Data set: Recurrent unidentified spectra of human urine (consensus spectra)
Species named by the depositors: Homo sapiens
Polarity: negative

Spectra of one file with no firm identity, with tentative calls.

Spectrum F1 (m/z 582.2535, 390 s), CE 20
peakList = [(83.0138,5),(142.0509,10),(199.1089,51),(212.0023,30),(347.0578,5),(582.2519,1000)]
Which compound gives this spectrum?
Fragments with one fitting formula: 142.0509 C6H8NO3-, 83.0138 C4H3O2-.

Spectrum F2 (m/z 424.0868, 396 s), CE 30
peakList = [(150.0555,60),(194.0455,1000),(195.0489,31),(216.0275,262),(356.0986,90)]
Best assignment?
Tentative composition C16H19NNaO11-. This ion alone may not settle the call.
Assigned peaks: 216.0275 = C9H7NNaO4-; 194.0455 = C9H8NO4-; 150.0555 = C8H8NO2-

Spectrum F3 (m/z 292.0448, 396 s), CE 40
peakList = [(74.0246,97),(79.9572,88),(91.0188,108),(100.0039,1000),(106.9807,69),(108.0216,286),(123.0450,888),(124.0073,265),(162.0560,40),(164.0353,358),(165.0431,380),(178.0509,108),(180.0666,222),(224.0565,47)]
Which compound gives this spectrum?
Tentative formulas, best first: C14H11FNO3S- 0.09. Fragments with one fitting formula: 100.0039 C3H2NO3-, 74.0246 C2H4NO2-.

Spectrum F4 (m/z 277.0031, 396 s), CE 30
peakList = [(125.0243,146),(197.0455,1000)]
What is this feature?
Ion C9H9O8S-, likely [M-H]- of C9H10O8S; structure open.
Assigned peaks: 197.0455 = C9H9O5-; 125.0243 = C6H5O3-

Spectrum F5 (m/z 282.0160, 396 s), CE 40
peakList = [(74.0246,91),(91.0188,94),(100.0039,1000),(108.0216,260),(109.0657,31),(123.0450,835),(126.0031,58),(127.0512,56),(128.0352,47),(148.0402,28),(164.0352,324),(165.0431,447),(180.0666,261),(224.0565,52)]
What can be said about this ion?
Tentative composition C10H10ClNNaO5-. This ion alone may not settle the call.
Assigned peaks: 224.0565 = C10H10NO5-; 180.0666 = C9H10NO3-; 165.0431 = C8H7NO3-•; 164.0352 = C8H6NO3-; 128.0352 = C5H6NO3-; 123.0450 = C7H7O2-; 108.0216 = C3H7ClNO-; 100.0039 = C3H2NO3-; 74.0246 = C2H4NO2-

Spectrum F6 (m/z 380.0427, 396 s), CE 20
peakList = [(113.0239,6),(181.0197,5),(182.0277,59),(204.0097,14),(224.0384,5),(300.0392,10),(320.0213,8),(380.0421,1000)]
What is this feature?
Precursor loses C2H4O2 to 320.0213, C6H8O6 to 204.0097.

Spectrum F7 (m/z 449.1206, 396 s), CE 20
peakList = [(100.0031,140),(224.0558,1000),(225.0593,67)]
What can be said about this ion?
The ion at 224.0558 would be the monomer if this is a proton-bound dimer. Tentative formulas, best first: C20H21N2O10- 0.39. Fragments with one fitting formula: 100.0031 C3H2NO3-.

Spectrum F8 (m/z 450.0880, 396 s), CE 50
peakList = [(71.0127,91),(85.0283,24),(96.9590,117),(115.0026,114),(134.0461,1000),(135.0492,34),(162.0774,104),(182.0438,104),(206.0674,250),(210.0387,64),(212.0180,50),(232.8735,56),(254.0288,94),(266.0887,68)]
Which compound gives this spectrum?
Tentative formulas, best first: C20H20NO9S- 0.58. If C20H20NO9S-: fragment formulas: 210.0387 C13H8NS-, 206.0674 C7H12NO6-, 162.0774 C6H12NO4-, 134.0461 C4H8NO4-, 115.0026 C4H3O4-, 96.9590 HO4S-, 71.0127 C3H3O2-.

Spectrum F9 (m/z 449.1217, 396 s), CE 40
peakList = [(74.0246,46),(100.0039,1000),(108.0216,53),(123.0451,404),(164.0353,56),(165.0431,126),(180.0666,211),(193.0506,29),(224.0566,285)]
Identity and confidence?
Tentative formulas, best first: C20H21N2O10- 0.43. Fragments with one fitting formula: 100.0039 C3H2NO3-.

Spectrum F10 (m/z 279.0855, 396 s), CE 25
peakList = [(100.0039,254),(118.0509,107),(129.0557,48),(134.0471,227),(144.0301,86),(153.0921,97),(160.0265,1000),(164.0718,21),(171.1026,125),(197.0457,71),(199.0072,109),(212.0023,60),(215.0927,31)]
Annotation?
[M-H]- of C10H12N6O4; best candidate, uncertain: 3-hydroxy-2-(7H-purin-6-ylcarbamoylamino)butanoic acid, CC(O)C(NC(=O)Nc1ncnc2nc[nH]c12)C(=O)O. Likely class: Carboxylic acids and derivatives.
Possible structures for C10H12N6O4 [M-H]- (probability): 3-hydroxy-2-(7H-purin-6-ylcarbamoylamino)butanoic acid, CC(O)C(NC(=O)Nc1ncnc2nc[nH]c12)C(=O)O: 0.50; CC(O)C(NC(=O)Nc1ncnc2[nH]ncc12)C(=O)O: 0.05; something else: 0.45
Assigned peaks: 144.0301 = C5H6NO4-; 129.0557 = C6H9O3-; 118.0509 = C4H8NO3-; 100.0039 = C3H2NO3-

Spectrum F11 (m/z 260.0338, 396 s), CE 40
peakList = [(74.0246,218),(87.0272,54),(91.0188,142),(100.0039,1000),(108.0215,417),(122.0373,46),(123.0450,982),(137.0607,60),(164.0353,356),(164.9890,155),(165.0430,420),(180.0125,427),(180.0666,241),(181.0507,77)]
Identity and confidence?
Ion C10H11ClNO5-, likely [M+Cl]- of C10H11NO5; structure open. Likely class: Carboxylic acids and derivatives.
Possible structures for C10H11NO5 [M+Cl]- (probability): 3-Methoxy-4-hydroxyhippuric acid, COc1cc(C(=O)NCC(=O)O)ccc1O: 0.17; something else: 0.83
Assigned peaks: 181.0507 = C9H9O4-; 180.0666 = C9H10NO3-; 165.0430 = C8H7NO3-•; 164.0353 = C8H6NO3-; 137.0607 = C8H9O2-; 123.0450 = C7H7O2-; 108.0215 = C3H7ClNO-; 100.0039 = C3H2NO3-; 74.0246 = C2H4NO2-

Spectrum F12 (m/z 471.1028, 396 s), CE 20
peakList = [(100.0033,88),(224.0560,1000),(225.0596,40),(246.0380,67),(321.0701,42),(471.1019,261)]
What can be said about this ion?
Tentative formulas, best first: C26H19N2O5S- 0.10. Fragments with one fitting formula: 100.0033 C3H2NO3-.

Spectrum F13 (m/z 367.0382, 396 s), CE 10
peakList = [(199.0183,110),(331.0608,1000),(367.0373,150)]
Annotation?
Likely COC(=O)Cc1cn(C2OC(CO)C(O)C2O)c(=S)[nH]c1=O (C12H16N2O7S, [M+Cl]-). Likely class: Pyrimidine nucleosides. This scan alone may not settle the call.
Possible structures for C12H16N2O7S [M+Cl]- (probability): COC(=O)Cc1cn(C2OC(CO)C(O)C2O)c(=S)[nH]c1=O: 0.71; something else: 0.29
Assigned peaks: 367.0373 = C12H16ClN2O7S- precursor; 331.0608 = C12H15N2O7S-

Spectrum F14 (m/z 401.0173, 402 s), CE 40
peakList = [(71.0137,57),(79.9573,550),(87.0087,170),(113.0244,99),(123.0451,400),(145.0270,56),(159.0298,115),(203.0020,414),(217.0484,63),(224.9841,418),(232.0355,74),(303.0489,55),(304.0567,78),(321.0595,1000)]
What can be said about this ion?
Precursor loses SO3 to 321.0595, C6H8O6 to 224.9841. Fragments with one fitting formula: 113.0244 C5H5O3-, 87.0087 C3H3O3-, 71.0137 C3H3O2-.

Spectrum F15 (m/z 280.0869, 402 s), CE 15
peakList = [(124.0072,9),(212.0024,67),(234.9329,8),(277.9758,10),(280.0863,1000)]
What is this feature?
Composition C10H18NO6S-; not identified further. This ion alone may not settle the call.

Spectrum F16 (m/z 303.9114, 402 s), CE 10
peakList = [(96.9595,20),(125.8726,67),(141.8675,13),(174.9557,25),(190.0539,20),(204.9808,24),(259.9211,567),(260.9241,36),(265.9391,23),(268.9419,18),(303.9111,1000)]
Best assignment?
Likely inorganic or metal-containing ion. This scan alone may not settle the call.

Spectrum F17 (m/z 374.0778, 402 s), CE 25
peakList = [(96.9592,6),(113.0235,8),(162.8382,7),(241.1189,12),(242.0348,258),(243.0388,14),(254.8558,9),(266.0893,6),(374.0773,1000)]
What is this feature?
Precursor loses C5H8O4 to 242.0348.

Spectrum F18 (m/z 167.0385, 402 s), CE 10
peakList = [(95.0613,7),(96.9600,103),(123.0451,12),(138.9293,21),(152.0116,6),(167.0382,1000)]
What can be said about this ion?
Ion C5H11O4S-, likely [M-H]- of C5H12O4S; structure open. Likely class: Organic sulfuric acids and derivatives.
Possible structures for C5H12O4S [M-H]- (probability): 1-pentanol sulfate, CCCCCOS(=O)(=O)O: 0.18; something else: 0.82
Assigned peaks: 167.0382 = C5H11O4S- precursor; 96.9600 = HO4S-

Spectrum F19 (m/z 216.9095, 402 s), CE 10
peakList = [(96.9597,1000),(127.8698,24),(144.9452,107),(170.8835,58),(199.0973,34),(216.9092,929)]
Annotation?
Likely inorganic or metal-containing ion.

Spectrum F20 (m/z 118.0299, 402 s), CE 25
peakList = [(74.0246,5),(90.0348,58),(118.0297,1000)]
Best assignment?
Ion C7H4NO-, likely [M-H]- of C7H5NO; structure open. This scan alone may not settle the call.
Possible structures for C7H5NO [M-H]- (probability): 4-Hydroxybenzonitrile, N#Cc1ccc(O)cc1: 0.26; 3-Cyanophenol, N#Cc1cccc(O)c1: 0.10; 7-azabicyclo[4.2.0]octa-1(6),4,7-trien-2-one, O=C1CC=CC2=C1C=N2: 0.04; something else: 0.60
Assigned peaks: 118.0297 = C7H4NO- precursor; 90.0348 = C6H4N-

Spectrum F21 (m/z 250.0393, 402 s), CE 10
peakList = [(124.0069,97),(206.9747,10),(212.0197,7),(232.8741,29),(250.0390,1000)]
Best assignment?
Tentative composition C8H12NO6S-.
Assigned peaks: 250.0390 = C8H12NO6S- precursor; 124.0069 = C2H6NO3S-

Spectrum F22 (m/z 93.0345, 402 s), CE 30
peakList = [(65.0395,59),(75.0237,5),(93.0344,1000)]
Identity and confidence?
Likely Phenol, Oc1ccccc1 (C6H6O, [M-H]-). Likely class: Phenols.
Possible structures for C6H6O [M-H]- (probability): Phenol, Oc1ccccc1: 0.77; 3-methylidenecyclopenta-1,4-dien-1-ol, C=C1C=CC(O)=C1: 0.03; something else: 0.20
Assigned peaks: 93.0344 = C6H5O- precursor; 65.0395 = C5H5-

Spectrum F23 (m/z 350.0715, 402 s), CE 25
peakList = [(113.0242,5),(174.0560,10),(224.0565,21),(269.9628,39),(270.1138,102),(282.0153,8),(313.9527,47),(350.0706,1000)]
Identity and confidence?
Precursor loses SO3 to 270.1138. Fragments with one fitting formula: 113.0242 C5H5O3-.

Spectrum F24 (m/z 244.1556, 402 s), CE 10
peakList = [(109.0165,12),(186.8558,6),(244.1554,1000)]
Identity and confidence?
Ion C12H22NO4-, likely [M-H]- of C12H23NO4; structure open. This scan alone may not settle the call.
Assigned peaks: 244.1554 = C12H22NO4- precursor; 109.0165 = C5H3NO2-•

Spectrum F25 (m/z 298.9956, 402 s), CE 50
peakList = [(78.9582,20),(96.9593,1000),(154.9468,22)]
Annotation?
Likely inorganic or metal-containing ion. This scan alone may not settle the call.

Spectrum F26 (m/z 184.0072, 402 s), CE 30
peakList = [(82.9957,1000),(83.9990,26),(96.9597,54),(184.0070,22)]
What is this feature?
Likely 2-(thiophene-2-carbonylamino)acetic acid, O=C(O)CNC(=O)c1cccs1 (C7H7NO3S, [M-H]-). Likely class: Carboxylic acids and derivatives.
Possible structures for C7H7NO3S [M-H]- (probability): 2-(thiophene-2-carbonylamino)acetic acid, O=C(O)CNC(=O)c1cccs1: 0.75; something else: 0.25
Assigned peaks: 184.0070 = C7H6NO3S- precursor; 82.9957 = C4H3S- (*c1cccs1)

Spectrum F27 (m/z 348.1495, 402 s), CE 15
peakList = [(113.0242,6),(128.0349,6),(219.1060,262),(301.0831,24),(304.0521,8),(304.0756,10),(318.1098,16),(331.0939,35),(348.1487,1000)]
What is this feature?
Tentative formulas, best first: C15H26NO6S- 0.15. Precursor loses C5H7NO3 to 219.1060.

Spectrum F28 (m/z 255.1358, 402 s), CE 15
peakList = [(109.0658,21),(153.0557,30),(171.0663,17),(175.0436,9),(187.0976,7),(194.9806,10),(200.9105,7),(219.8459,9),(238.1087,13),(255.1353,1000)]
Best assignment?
Tentative formulas, best first: C12H19N2O4- 0.87. If right, neutral C12H20N2O4, [M-H]-. If C12H19N2O4-: peaks explained: 238.1087 C12H16NO4-, 187.0976 C9H15O4-, 171.0663 C8H11O4-, 153.0557 C8H9O3-, 109.0658 C7H9O-. Precursor loses NH3 to 238.1087.

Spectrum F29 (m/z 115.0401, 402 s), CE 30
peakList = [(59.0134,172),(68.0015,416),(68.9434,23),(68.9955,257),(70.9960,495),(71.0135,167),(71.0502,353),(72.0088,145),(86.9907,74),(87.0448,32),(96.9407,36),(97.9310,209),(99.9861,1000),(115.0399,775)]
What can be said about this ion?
Composition C5H7O3-; not identified further.
